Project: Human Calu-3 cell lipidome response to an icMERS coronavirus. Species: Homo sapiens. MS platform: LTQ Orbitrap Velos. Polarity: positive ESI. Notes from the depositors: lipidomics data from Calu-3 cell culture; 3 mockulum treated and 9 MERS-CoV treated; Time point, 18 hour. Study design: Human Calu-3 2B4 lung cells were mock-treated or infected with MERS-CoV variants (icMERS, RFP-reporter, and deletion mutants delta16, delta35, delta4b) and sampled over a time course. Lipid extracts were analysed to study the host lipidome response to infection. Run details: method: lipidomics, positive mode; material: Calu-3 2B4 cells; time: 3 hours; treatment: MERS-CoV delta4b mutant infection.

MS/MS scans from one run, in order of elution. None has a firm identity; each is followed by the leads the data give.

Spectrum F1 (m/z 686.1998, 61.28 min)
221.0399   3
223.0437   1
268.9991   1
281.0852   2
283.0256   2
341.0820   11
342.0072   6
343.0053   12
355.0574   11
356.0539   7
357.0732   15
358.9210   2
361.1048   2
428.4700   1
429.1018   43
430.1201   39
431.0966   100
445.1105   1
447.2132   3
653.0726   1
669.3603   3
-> Reads as siloxane background ion. A better scan would help confirm this. (p = 0.93)

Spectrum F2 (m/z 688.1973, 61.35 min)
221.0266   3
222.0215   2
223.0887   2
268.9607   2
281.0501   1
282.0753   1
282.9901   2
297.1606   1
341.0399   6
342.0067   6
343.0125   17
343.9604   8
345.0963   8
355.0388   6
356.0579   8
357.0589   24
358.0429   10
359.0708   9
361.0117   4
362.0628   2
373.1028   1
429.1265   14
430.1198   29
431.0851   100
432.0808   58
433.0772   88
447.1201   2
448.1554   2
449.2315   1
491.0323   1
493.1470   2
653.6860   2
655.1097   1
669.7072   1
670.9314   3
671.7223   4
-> Tentative formulas, best first: C29H39NO16P+ 0.13. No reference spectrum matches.

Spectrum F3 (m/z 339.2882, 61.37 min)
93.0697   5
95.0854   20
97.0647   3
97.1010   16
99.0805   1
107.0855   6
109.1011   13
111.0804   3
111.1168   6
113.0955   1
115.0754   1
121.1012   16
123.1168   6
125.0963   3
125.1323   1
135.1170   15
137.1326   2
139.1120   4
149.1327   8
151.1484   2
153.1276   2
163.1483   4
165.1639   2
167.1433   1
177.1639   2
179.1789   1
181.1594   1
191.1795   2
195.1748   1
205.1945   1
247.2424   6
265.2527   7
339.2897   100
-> C21H39O3+; most likely C21H40O4 as [M+H-H2O]+. No structure assigned. (p = 0.84).
Peaks: 339.2897: C21H39O3+ precursor; 265.2527: C18H33O+; 247.2424: C18H31+; 191.1795: C14H23+; 177.1639: C13H21+; 167.1433: C11H19O+; 165.1639: C12H21+; 163.1483: C12H19+; 153.1276: C10H17O+; 151.1484: C11H19+; 149.1327: C11H17+; 139.1120: C9H15O+; 137.1326: C10H17+; 135.1170: C10H15+; 125.1323: C9H17+; 125.0963: C8H13O+; 123.1168: C9H15+; 121.1012: C9H13+; 111.1168: C8H15+; 111.0804: C7H11O+; 109.1011: C8H13+; 107.0855: C8H11+; 99.0805: C6H11O+; 97.1010: C7H13+; 97.0647: C6H9O+; 95.0854: C7H11+; 93.0697: C7H9+

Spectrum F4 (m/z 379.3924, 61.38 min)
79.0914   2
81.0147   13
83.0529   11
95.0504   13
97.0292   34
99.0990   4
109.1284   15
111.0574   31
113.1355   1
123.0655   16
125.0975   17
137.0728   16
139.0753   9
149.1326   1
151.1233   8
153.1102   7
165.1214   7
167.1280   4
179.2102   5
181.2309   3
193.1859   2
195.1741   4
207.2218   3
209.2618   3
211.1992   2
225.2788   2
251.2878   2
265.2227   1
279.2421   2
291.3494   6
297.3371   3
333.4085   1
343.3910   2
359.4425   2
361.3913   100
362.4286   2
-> Composition C26H51O+; not identified further. A better scan would help confirm this. Much of the strong signal is not assigned to this ion.

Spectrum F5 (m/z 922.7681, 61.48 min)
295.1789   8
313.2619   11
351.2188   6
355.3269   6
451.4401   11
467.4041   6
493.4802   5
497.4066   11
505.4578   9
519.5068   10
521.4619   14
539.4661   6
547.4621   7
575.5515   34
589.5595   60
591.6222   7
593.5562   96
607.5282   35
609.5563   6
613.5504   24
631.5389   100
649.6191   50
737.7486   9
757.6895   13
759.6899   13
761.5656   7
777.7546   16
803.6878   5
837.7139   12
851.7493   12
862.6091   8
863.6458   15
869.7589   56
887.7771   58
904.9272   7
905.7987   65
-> Composition C55H104NO9+; not identified further. A better scan would help confirm this.

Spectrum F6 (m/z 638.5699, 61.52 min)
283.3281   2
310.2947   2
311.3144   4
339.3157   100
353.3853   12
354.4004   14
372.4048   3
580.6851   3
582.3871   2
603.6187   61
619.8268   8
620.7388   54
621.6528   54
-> Composition C39H76NO5+; not identified further. A better scan would help confirm this. Much of the strong signal is not assigned to this ion.

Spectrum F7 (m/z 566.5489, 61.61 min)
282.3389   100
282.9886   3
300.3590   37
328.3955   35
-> Ion formula probably C36H72NO3+. Much of the strong signal is not assigned to this ion.

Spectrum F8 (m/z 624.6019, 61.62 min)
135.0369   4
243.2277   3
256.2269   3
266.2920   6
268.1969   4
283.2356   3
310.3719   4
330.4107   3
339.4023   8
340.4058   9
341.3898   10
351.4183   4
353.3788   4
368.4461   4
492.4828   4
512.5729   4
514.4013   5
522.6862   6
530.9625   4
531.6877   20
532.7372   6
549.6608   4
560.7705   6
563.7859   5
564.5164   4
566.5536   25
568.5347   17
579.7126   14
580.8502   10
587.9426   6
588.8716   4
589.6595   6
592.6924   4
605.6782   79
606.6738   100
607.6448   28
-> Reads as inorganic or metal-containing ion. (p = 0.65)
